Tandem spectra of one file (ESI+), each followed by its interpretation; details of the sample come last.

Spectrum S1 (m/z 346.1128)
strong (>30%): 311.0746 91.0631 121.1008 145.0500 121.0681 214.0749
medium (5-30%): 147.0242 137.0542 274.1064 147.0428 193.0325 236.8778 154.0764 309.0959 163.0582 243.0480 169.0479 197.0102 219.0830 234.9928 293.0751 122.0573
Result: Mass differences fit H2O + NH3 to 311.0746. Small ions: 121.1008 C9H13+. Observed at 82 s.

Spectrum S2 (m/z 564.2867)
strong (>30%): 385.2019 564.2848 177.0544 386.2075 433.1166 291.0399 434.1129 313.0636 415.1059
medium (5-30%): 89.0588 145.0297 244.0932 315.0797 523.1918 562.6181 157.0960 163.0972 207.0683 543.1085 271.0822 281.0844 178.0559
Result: Small ions: 89.0588 C4H9O2+. Often a marker: 89.0588 (polyethylene glycol unit); isomers are possible. Observed at 101 s.

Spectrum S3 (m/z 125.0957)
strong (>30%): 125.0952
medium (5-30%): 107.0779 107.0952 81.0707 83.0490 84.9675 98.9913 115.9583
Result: C8H13O+; most likely C8H12O as [M+H]+. No structure assigned. Observed at 102 s.

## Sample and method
Source: Citrus sinensis
Acquired on: maXis 4G
Material: leaf
Extract: ethanol (100%)
Study: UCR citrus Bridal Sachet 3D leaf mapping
Keywords: citrus, orange, HLB, greening, leaf
